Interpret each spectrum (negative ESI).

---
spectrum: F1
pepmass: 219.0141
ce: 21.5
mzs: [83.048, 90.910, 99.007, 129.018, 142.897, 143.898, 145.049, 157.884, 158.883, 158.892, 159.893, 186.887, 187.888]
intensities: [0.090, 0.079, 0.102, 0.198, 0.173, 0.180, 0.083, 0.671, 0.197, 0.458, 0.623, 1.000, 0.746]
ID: Likely inorganic or metal-containing ion. The spectrum may be mixed. It comes off at 541 s.

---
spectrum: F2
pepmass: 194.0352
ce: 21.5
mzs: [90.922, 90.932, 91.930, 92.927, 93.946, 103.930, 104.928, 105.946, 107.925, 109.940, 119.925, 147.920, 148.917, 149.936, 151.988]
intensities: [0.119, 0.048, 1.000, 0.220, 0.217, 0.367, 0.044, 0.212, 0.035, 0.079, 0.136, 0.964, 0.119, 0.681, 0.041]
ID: Likely inorganic or metal-containing ion. The spectrum may be mixed. It comes off at 542 s.

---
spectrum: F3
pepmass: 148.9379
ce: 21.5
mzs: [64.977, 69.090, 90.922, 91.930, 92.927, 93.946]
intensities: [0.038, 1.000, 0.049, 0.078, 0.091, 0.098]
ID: Likely inorganic or metal-containing ion. A better scan would help confirm this. The spectrum may be mixed. It comes off at 544 s.

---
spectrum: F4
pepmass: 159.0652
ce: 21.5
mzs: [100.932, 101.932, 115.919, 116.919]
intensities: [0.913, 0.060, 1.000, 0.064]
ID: Likely inorganic or metal-containing ion. The spectrum may be mixed. It comes off at 539 s.

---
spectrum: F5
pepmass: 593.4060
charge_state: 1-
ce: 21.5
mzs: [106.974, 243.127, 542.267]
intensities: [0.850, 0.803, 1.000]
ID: Ion formula C34H57O8-; adduct and structure open. A better scan would help confirm this. Some main peaks are unassigned, so the spectrum may be mixed. It comes off at 538 s.

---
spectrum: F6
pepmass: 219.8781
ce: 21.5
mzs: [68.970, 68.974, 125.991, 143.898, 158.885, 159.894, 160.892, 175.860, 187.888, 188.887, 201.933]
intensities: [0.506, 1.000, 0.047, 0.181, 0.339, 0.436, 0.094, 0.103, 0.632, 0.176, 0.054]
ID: Likely inorganic or metal-containing ion. It comes off at 545 s.

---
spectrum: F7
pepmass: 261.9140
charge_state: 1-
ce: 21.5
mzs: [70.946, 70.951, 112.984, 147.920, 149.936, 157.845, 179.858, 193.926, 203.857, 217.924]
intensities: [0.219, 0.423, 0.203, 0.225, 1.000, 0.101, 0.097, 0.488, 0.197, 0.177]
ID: Likely inorganic or metal-containing ion. It comes off at 544 s.

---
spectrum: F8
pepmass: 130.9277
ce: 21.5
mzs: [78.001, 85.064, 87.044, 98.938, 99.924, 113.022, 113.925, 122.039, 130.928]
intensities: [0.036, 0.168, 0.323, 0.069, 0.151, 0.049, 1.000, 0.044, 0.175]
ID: Likely inorganic or metal-containing ion. It comes off at 538 s.

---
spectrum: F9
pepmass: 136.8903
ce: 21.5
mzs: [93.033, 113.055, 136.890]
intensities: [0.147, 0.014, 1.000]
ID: Likely inorganic or metal-containing ion. A better scan would help confirm this. It comes off at 540 s.

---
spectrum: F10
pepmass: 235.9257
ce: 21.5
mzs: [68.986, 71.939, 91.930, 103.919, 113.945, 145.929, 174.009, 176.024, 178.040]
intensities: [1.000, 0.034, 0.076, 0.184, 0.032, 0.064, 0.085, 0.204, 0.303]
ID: Likely inorganic or metal-containing ion. A better scan would help confirm this. It comes off at 539 s.

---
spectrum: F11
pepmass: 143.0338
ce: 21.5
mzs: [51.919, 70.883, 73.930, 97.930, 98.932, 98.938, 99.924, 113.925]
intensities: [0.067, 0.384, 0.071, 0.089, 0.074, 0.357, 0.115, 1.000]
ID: Likely inorganic or metal-containing ion. The spectrum may be mixed. It comes off at 544 s.

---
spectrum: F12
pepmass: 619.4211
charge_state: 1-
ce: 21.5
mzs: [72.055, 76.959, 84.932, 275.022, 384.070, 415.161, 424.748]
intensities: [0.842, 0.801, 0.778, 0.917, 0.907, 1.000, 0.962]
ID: Ion formula probably C36H59O8-. A better scan would help confirm this. Some main peaks are unassigned, so the spectrum may be mixed. It comes off at 540 s.

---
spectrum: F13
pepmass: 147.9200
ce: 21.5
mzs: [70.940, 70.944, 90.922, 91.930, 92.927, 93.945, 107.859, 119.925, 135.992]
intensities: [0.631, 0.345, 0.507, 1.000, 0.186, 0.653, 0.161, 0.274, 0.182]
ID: Likely inorganic or metal-containing ion. It comes off at 540 s.

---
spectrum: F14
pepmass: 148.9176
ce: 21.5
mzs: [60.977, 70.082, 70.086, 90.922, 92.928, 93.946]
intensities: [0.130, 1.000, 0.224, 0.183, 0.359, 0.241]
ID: Likely inorganic or metal-containing ion. A better scan would help confirm this. It comes off at 539 s.

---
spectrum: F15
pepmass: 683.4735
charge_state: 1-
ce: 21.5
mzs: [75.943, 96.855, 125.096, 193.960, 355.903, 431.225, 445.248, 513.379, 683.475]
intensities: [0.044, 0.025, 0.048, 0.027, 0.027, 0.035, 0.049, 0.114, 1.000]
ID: Ion formula probably C38H67O10-. A better scan would help confirm this. It comes off at 542 s.

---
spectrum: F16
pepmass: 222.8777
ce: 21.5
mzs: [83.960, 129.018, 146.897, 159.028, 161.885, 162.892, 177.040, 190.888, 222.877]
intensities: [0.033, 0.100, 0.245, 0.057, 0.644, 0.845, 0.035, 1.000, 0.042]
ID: Likely inorganic or metal-containing ion. It comes off at 537 s.

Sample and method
Source: Solanum lycopersicum
Acquired on: Thermo Q Exactive Plus Orbitrap
Run details: method: C30 reversed phase, negative mode; strain: Moneymaker; material: roots; extract: isopropanol/chloroform/methanol lipid extraction; treatment: hypoxia (48 h waterlogging); chromatography: Reversed phase; Thermo Accucore C30 (150 x 2.1mm,2.6um)
Project: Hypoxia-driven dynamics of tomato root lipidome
